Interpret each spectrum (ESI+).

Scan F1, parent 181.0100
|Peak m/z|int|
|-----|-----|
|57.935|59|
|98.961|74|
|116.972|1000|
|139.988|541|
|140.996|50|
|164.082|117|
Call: Reads as inorganic or metal-containing ion. This scan alone may not settle the call. (p = 0.78). RT 6.6 min.

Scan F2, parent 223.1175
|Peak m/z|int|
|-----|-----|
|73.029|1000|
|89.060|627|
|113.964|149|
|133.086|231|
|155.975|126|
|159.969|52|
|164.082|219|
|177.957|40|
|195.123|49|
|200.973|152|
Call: Likely 2-[2-[2-(2-hydroxyethoxy)ethoxy]ethoxy]ethyl formate, O=COCCOCCOCCOCCO (C9H18O6, [M+H]+). Class: Carboxylic acids and derivatives. This scan alone may not settle the call. (p = 0.73). RT 6.6 min.
Ranked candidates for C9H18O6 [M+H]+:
2-[2-[2-(2-hydroxyethoxy)ethoxy]ethoxy]ethyl formate, O=COCCOCCOCCOCCO, p=0.73
none of these, p=0.27

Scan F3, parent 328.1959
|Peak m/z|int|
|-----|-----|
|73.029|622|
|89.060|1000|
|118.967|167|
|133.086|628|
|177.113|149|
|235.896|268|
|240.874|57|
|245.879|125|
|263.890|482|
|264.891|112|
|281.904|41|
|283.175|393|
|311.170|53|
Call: Losses from the precursor: CH3NO to 283.175. Main product ions: 133.086 C6H13O3+, 89.060 C4H9O2+, 73.029 C3H5O2+. Likely O=COCCOCCOCCOCCOCCOCCO (C13H26O8, [M+NH4]+). (p = 0.72). RT 6.6 min.
Ranked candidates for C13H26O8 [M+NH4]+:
O=COCCOCCOCCOCCOCCOCCO, p=0.72
none of these, p=0.28

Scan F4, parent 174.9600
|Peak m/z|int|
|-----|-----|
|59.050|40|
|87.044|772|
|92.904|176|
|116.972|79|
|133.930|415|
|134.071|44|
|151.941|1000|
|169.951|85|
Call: Reads as inorganic or metal-containing ion. (p = 0.80). RT 6.6 min.

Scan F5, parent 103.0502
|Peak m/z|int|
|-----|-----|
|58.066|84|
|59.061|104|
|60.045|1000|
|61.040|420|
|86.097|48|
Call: Losses from the precursor: C2H2O to 61.040, HNCO to 60.045, CO2 to 59.061. Peaks explained: 60.045 C2H6NO+, 59.061 C2H7N2+. Likely Acetylurea, CC(=O)NC(N)=O (C3H6N2O2, [M+H]+). (p = 0.80). RT 6.6 min.
Ranked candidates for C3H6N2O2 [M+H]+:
Acetylurea, CC(=O)NC(N)=O, p=0.80
none of these, p=0.20

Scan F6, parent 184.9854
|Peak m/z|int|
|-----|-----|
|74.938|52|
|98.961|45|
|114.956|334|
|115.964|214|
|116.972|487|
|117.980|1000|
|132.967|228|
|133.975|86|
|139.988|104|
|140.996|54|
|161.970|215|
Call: Reads as inorganic or metal-containing ion. (p = 0.80). RT 6.7 min.

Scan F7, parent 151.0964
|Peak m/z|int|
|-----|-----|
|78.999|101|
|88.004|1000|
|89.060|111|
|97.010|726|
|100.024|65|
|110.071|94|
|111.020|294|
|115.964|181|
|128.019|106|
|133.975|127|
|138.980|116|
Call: The ion is C6H15O4+. Some main peaks are unassigned, so the spectrum may be mixed. RT 6.6 min.

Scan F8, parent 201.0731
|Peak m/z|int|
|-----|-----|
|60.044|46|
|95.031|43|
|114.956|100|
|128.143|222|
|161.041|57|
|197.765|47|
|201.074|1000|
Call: By mass alone: 60.044 C2H6NO+. RT 6.6 min.

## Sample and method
Source given for the study: environmental samples
Acquired on: Q Exactive
Preparation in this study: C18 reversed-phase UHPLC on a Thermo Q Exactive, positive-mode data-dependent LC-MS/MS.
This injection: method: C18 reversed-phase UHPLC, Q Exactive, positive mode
Project: EMP 500 Metabolomics
